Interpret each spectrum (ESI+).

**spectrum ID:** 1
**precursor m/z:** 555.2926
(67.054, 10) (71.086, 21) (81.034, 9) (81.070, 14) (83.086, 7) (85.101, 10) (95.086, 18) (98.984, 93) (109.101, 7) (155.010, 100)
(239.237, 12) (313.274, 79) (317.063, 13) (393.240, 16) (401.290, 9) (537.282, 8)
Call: Probably LPI 16:0, C25H49O12P, as [M+H-H2O]+.
Peak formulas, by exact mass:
  m/z 67.054 C5H7+
  m/z 71.086 C5H11+
  m/z 81.034 C5H5O+
  m/z 81.070 C6H9+
  m/z 83.086 C6H11+
  m/z 85.101 C6H13+
  m/z 95.086 C7H11+
  m/z 98.984 H4O4P+
  m/z 109.101 C8H13+
  m/z 155.010 C3H8O5P+
  m/z 239.237 C16H31O+
  m/z 313.274 C19H37O3+
  m/z 317.063 C9H18O10P+
  m/z 393.240 C19H38O6P+
  m/z 401.290 C22H41O6+
  m/z 537.282 C25H46O10P+ loss of H2O

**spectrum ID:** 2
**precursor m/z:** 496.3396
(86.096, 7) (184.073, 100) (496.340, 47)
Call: Composition C24H51NO7P+; not identified further.
Peak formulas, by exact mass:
  m/z 86.096 C5H12N+
  m/z 184.073 C5H15NO4P+
  m/z 496.340 precursor

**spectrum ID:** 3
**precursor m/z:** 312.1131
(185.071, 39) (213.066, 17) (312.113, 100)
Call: Likely formula C20H13N3O ([M+H]+, ion C20H14N3O+).
Peak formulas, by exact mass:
  m/z 185.071 C11H9N2O+
  m/z 312.113 precursor
Structure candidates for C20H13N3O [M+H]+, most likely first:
  (1H-Indol-3-yl)(9H-pyrido[3,4-b]indol-1-yl)methanone, O=C(c1c[nH]c2ccccc12)c1nccc2c1[nH]c1ccccc12 (16%)
  Marinoquinoline F, O=C(c1c[nH]c2ccccc12)c1nc2ccccc2c2cc[nH]c12 (10%)
  other (74%)

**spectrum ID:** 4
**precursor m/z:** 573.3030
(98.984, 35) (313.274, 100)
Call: Tentatively the lipid LPI 16:0 (C25H49O12P, [M+H]+).
Peak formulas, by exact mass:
  m/z 98.984 H4O4P+
  m/z 313.274 C19H37O3+

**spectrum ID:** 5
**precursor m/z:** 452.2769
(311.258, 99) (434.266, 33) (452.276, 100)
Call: Ion formula probably C21H43NO7P+.
Peak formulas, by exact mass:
  m/z 311.258 C19H35O3+
  m/z 434.266 C21H41NO6P+ loss of H2O
  m/z 452.276 precursor

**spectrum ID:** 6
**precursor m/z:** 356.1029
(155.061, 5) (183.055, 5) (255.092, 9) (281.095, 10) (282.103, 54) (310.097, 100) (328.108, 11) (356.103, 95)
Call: Likely Pityriacitrin B, O=C(O)c1cc2c([nH]c3ccccc32)c(C(=O)c2c[nH]c3ccccc23)n1 (C21H13N3O3, [M+H]+). Likely class: Harmala alkaloids.
Peak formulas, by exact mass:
  m/z 155.061 C10H7N2+
  m/z 183.055 C11H7N2O+
  m/z 255.092 C18H11N2+
  m/z 282.103 C19H12N3+ loss of C2H2O3
  m/z 310.097 C20H12N3O+ loss of CH2O2
  m/z 328.108 C20H14N3O2+ loss of CO
  m/z 356.103 precursor
Structure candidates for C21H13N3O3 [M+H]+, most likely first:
  Pityriacitrin B, O=C(O)c1cc2c([nH]c3ccccc32)c(C(=O)c2c[nH]c3ccccc23)n1 (73%)
  other (27%)

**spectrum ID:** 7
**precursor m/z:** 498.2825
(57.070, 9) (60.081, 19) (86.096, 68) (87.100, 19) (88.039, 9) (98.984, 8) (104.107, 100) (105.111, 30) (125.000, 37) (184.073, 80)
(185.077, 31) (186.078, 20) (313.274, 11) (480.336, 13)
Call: Tentatively the lipid LPS 16:0 (C22H44NO9P, [M+H]+). A better scan would help confirm this.
Peak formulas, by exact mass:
  m/z 57.070 C4H9+
  m/z 60.081 C3H10N+
  m/z 86.096 C5H12N+
  m/z 88.039 C3H6NO2+
  m/z 98.984 H4O4P+
  m/z 104.107 C5H14NO+
  m/z 125.000 C2H6O4P+
  m/z 184.073 C5H15NO4P+
  m/z 313.274 C19H37O3+

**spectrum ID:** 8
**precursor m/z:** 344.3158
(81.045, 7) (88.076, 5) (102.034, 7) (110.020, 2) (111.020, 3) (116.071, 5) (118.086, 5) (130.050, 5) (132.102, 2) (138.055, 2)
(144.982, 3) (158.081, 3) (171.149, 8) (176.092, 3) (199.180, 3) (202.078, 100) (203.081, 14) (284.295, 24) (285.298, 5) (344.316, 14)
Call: Composition C20H42NO3+; not identified further. A better scan would help confirm this. Much of the strong signal is not assigned to this ion.

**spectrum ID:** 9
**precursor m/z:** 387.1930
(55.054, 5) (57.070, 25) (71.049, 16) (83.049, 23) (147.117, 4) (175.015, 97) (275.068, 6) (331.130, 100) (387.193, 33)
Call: Ion formula probably C21H27N2O5+.

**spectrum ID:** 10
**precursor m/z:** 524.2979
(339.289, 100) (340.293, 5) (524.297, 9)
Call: Ion formula probably C24H47NO9P+. Likely class: Glycerophospholipids.
Peak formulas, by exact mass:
  m/z 339.289 C21H39O3+
  m/z 524.297 precursor

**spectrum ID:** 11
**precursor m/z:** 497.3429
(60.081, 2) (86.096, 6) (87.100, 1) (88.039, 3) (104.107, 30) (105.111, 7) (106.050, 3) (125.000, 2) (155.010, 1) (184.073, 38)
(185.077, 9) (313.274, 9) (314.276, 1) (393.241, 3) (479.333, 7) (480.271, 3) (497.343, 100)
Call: Composition C24H51NO7P+; not identified further. Likely class: Glycerophospholipids. What was isolated is the M+1 isotope of that ion.

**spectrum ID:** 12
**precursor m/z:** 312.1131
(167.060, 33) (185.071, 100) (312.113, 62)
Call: Likely formula C20H13N3O ([M+H]+, ion C20H14N3O+).
Peak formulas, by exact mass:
  m/z 167.060 C11H7N2+
  m/z 185.071 C11H9N2O+
  m/z 312.113 precursor

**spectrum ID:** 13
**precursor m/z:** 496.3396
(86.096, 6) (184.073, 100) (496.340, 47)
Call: Composition C24H51NO7P+; not identified further. Likely class: Glycerophospholipids.
Peak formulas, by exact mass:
  m/z 86.096 C5H12N+
  m/z 184.073 C5H15NO4P+
  m/z 496.340 precursor

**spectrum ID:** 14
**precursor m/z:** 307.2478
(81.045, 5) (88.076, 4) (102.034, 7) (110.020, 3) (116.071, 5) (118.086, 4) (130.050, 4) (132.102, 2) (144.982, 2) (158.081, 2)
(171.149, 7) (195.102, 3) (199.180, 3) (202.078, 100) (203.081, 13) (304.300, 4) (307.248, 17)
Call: Composition C16H35O5+; not identified further. A better scan would help confirm this. Much of the strong signal is not assigned to this ion.

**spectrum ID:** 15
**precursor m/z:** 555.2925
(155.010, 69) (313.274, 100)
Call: Probably LPI 16:0, C25H49O12P, as [M+H-H2O]+. A better scan would help confirm this.
Peak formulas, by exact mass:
  m/z 155.010 C3H8O5P+
  m/z 313.274 C19H37O3+
